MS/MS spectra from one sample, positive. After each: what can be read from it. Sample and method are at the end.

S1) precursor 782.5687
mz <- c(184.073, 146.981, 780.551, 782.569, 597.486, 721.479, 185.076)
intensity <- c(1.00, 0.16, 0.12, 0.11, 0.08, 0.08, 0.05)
Ion formula probably C44H81NO8P+. Confidence 0.70. It comes off at 9.4 min.
Assigned peaks: 184.073 C5H15NO4P+ | 782.569 precursor

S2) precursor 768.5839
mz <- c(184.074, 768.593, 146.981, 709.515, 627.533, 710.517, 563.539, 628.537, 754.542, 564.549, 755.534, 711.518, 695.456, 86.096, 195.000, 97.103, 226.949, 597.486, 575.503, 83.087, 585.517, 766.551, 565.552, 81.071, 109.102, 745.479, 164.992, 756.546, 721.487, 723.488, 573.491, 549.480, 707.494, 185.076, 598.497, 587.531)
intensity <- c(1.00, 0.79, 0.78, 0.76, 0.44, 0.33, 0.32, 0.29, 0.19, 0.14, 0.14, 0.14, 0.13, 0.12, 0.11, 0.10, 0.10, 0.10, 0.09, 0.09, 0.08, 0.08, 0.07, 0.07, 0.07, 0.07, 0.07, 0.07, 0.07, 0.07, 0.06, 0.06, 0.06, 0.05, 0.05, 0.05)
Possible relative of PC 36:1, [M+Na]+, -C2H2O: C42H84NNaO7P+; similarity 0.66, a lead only. Precursor loses C3H9N to 709.515. It comes off at 9.4 min.

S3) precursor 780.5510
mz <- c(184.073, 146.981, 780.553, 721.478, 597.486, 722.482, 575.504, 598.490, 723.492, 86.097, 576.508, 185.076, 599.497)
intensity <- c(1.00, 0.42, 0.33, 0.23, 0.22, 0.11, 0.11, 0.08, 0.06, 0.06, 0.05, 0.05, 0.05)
Ion formula probably C42H80NNaO8P+. Class: Glycerophospholipids. Confidence 0.62. It comes off at 9.5 min.
Assigned peaks: 86.097 C5H12N+ | 146.981 C2H5NaO4P+ | 721.478 C39H71NaO8P+ (C3H9N lost) | 723.492 C39H73NaO8P+ (C3H7N lost) | 780.553 precursor

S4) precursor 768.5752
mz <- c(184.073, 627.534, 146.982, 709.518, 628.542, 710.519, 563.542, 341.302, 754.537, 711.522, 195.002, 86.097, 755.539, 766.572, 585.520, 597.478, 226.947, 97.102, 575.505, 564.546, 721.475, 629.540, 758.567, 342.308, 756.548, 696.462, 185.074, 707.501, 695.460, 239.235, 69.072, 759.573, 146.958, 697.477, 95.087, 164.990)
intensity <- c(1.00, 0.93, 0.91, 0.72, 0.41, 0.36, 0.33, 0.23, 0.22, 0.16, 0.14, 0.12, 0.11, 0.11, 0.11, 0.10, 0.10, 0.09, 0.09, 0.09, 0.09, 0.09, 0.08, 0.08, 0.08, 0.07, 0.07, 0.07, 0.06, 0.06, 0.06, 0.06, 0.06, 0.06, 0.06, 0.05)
No confident match or formula. It comes off at 9.5 min.

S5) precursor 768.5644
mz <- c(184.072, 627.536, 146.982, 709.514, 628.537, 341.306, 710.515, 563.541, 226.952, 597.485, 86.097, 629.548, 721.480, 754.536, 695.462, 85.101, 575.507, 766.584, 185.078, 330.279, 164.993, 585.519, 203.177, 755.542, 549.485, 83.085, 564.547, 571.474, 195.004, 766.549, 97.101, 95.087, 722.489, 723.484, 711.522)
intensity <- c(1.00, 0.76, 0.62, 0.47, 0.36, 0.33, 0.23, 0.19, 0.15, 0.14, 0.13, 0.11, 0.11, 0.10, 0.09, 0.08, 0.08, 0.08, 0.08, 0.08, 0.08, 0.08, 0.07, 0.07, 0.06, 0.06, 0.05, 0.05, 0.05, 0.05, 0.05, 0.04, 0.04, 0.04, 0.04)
Unassigned. It comes off at 9.5 min.

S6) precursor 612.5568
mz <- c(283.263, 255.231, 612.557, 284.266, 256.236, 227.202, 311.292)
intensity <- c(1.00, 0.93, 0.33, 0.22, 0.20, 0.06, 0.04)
Ion C37H74NO5+, likely [M]+ of C37H74NO5; structure open. A better scan would help confirm this. Confidence 0.80. It comes off at 9.6 min.
Structure candidates for C37H74NO5 [M]+, most likely first: 0.15 CCCCCCCCCCCCCCCC(=O)OCC[N+](C)(CCO)CCOC(=O)CCCCCCCCCCCCC (in silico) | 0.85 other
Assigned peaks: 227.202 C14H27O2+ | 255.231 C16H31O2+ | 283.263 C18H35O2+ | 612.557 precursor

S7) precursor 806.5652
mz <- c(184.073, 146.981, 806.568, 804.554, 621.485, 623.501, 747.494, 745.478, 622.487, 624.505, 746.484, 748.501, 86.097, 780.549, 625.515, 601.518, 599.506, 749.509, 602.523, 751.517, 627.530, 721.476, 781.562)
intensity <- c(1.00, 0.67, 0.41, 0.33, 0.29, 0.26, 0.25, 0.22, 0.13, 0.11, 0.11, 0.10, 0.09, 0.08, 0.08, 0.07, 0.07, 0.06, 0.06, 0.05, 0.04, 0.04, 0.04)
Ion C46H81NO8P+, likely [M+H]+ of C46H80NO8P; structure open. A better scan would help confirm this. Confidence 0.78. It comes off at 9.6 min.
Assigned peaks: 86.097 C5H12N+ | 184.073 C5H15NO4P+ | 599.506 C39H67O4+ | 601.518 C39H69O4+ | 721.476 C41H70O8P+ (C5H11N lost) | 747.494 C43H72O8P+ (C3H9N lost) | 748.501 C43H73O8P+• | 749.509 C43H74O8P+ (C3H7N lost) | 780.549 C44H79NO8P+ (C2H2 lost) | 806.568 precursor

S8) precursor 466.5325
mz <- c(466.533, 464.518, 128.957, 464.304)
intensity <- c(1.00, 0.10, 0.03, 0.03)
Ion formula probably C32H68N+. A better scan would help confirm this. It comes off at 9.7 min.

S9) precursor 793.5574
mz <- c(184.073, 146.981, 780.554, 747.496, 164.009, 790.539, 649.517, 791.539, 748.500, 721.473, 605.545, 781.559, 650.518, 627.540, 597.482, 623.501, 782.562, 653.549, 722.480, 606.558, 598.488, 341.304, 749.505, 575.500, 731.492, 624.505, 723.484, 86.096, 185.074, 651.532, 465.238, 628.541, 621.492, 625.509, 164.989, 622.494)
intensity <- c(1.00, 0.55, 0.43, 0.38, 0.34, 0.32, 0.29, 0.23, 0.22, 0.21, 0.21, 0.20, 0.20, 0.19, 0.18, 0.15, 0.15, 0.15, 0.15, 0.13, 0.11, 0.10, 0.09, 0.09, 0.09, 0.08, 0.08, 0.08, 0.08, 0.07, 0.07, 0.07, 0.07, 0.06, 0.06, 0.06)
Precursor loses C2H7N to 748.500. It comes off at 9.7 min.

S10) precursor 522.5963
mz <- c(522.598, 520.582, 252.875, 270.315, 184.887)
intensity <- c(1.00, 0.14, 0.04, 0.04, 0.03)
Composition C36H76N+; not identified further. It comes off at 9.8 min.

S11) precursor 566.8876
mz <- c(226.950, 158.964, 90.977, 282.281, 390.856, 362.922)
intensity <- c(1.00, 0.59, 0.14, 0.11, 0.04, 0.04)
Likely inorganic or metal-containing ion. Confidence 0.80. It comes off at 9.9 min.

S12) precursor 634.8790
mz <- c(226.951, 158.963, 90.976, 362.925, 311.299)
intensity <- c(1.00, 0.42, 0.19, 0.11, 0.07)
Likely inorganic or metal-containing ion. Confidence 0.80. It comes off at 9.9 min.

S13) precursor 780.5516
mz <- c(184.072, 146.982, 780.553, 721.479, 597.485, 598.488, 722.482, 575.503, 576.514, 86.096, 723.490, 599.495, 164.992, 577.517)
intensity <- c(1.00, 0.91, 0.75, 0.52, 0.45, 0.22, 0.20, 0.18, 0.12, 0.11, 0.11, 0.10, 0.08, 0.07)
Ion formula probably C42H80NNaO8P+. Class: Glycerophospholipids. Confidence 0.62. It comes off at 10.0 min.
Assigned peaks: 86.096 C5H12N+ | 146.982 C2H5NaO4P+ | 164.992 C2H7NaO5P+ | 721.479 C39H71NaO8P+ (C3H9N lost) | 723.490 C39H73NaO8P+ (C3H7N lost) | 780.553 precursor

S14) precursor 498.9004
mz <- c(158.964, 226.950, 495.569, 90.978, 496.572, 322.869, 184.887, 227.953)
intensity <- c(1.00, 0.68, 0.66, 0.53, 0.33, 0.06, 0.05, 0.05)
Likely inorganic or metal-containing ion. Confidence 0.80. It comes off at 10.1 min.

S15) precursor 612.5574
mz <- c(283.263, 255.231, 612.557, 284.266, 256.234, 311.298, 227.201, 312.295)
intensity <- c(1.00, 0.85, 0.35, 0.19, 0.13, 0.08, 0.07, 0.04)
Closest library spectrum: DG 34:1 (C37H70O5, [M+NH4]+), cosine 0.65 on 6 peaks; too weak to name it. Ranked ion formulas (unconfirmed): C37H74NO5+, score 0.72. Under C37H74NO5+: main product ions: 283.263 C18H35O2+, 255.231 C16H31O2+, 227.201 C14H27O2+. It comes off at 10.2 min.

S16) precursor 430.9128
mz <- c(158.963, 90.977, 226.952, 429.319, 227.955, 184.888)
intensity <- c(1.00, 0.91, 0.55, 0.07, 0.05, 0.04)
Likely inorganic or metal-containing ion. Confidence 0.80. It comes off at 10.3 min.

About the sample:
Organism or sample type: Mus musculus
Acquired on: impact
Study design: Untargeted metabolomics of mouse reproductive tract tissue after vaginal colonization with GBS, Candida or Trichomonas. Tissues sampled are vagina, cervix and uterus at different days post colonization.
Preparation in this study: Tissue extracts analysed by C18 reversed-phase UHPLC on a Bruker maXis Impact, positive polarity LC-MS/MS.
Treatment: GBS colonization
Method: C18 RP-UHPLC positive maXis Impact
Material: uterus
